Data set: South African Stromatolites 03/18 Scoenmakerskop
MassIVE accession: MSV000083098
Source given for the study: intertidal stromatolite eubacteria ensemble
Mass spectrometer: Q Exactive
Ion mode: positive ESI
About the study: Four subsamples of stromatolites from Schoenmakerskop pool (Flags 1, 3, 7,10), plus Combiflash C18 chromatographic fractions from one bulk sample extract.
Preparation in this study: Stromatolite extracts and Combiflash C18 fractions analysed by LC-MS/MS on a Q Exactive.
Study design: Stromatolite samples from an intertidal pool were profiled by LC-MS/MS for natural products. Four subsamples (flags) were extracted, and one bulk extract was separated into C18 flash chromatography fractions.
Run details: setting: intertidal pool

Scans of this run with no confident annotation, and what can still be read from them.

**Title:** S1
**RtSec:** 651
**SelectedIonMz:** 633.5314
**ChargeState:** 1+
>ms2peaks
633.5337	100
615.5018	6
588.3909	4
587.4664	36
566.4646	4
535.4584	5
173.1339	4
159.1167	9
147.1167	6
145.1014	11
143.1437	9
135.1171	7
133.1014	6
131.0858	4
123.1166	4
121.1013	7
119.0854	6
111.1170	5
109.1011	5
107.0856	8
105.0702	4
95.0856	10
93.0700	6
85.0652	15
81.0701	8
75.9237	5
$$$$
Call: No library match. No confident formula. By mass alone: 159.1167 C12H15+, 147.1167 C11H15+, 145.1014 C11H13+, 143.1437 C9H19O+, 135.1171 C10H15+, 133.1014 C10H13+, 131.0858 C10H11+, 123.1166 C9H15+, 121.1013 C9H13+, 119.0854 C9H11+, 111.1170 C8H15+, 109.1011 C8H13+, 107.0856 C8H11+, 105.0702 C8H9+, 95.0856 C7H11+, 93.0700 C7H9+, 85.0652 C5H9O+, 81.0701 C6H9+.

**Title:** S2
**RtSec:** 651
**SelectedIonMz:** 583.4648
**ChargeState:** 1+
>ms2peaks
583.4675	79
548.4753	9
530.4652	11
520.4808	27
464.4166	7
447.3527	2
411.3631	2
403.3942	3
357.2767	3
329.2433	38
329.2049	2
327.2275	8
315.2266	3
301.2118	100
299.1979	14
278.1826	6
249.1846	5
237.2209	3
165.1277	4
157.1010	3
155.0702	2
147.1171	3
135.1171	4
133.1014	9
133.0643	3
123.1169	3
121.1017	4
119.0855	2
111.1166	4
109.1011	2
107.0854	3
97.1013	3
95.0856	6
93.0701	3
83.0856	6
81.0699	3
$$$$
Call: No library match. No confident formula. By mass alone: 133.1014 C10H13+, 95.0856 C7H11+, 83.0856 C6H11+.

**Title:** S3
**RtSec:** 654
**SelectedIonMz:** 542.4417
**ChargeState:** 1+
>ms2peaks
493.3895	25 <C30H53O5+ (CH7NO lost)>
465.3951	8 <C29H53O4+ (C2H7NO2 lost)>
461.3636	19 <C29H49O4+ (C2H11NO2 lost)>
443.3527	5 <C29H47O3+ (C2H13NO3 lost)>
433.3679	3
405.3732	100 <C27H49O2+>
391.2849	2
387.3625	6
377.3785	31 <C26H49O+>
377.2738	3
363.2534	4
355.3367	2
349.2385	4
335.2230	4
321.2065	4
307.1906	3
293.1756	3
279.1594	2
181.1223	4 <C11H17O2+>
181.0501	3
163.1114	2
153.0551	2
151.1119	7 <C10H15O+>
139.0755	10 <C8H11O2+>
135.1169	2
135.0809	2
125.0599	3
121.1013	2
111.0443	5 <C6H7O2+>
109.1014	3
107.0855	2
97.1013	3
95.0856	5 <C7H11+>
83.0857	3
83.0494	5 <C5H7O+>
81.0702	4 <C6H9+>
$$$$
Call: Best ion formula, uncertain: C31H60NO6+.
